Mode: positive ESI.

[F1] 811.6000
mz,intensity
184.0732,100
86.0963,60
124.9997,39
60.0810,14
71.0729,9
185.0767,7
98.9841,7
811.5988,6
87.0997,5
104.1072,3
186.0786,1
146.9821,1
A weak lead: PC 38:4, C46H84NO8P, [M+H]+. What was isolated is the M+1 isotope of that ion. It comes off at 14.6 min.

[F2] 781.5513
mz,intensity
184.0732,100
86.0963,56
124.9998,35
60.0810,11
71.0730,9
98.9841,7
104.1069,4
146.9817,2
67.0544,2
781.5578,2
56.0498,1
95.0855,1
Small ions: 86.0963 C5H12N+, 60.0810 C3H10N+. No formula scored well. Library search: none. It comes off at 11.4 min.

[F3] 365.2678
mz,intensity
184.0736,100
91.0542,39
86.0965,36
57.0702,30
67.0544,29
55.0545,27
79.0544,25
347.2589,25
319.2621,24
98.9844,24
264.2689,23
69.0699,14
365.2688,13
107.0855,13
Mass differences fit H2O to 347.2589, CH2O2 to 319.2621. Small ions: 107.0855 C8H11+, 91.0542 C7H7+, 86.0965 C5H12N+, 79.0544 C6H7+, 69.0699 C5H9+, 67.0544 C5H7+, 57.0702 C4H9+, 55.0545 C4H7+. Possible markers: 91.0542 (benzyl or tropylium). No formula scored well. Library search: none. It comes off at 13.7 min.

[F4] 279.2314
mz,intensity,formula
56.9651,100,
81.0699,91,C6H9+
67.0543,85,C5H7+
95.0854,50,C7H11+
250.0056,39,
279.2323,39,C18H31O2+ precursor
231.9954,31,
57.0703,11,C4H9+
251.0097,10,
55.0545,10,C4H7+
109.1013,9,C8H13+
93.0692,9,C7H9+
149.0233,9,
168.8011,7,
The ion is C18H31O2+. It comes off at 12.3 min.

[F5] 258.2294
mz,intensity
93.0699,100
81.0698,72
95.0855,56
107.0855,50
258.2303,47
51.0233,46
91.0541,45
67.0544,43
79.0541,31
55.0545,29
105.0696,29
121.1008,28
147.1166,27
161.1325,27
Tentative composition C19H29+. What was isolated is the M+1 isotope of that ion. It comes off at 11.6 min.

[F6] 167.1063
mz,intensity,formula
107.0854,100,C8H11+ (C2H4O2 lost)
79.0541,69,C6H7+ (C4H8O2 lost)
125.0823,47,
91.0543,30,C7H7+ (C3H8O2 lost)
149.0961,30,C10H13O+ (H2O lost)
59.9305,29,
93.0701,23,C7H9+ (C3H6O2 lost)
105.0703,22,C8H9+ (C2H6O2 lost)
121.1010,14,C9H13+ (CH2O2 lost)
56.9650,14,
95.0491,13,C6H7O+ (C4H8O lost)
124.0866,13,
84.9595,12,
57.9351,11,
C10H15O2+; most likely C10H14O2 as [M+H]+. No structure assigned. It comes off at 15.4 min.

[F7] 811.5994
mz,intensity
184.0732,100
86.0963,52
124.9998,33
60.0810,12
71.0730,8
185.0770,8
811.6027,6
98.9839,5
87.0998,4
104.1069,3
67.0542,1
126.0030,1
A weak lead: PC 38:4, C46H84NO8P, [M+H]+. What was isolated is the M+1 isotope of that ion. It comes off at 13.4 min.

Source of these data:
Organism or sample type: Homo sapiens
Mass spectrometer: Q Exactive
Run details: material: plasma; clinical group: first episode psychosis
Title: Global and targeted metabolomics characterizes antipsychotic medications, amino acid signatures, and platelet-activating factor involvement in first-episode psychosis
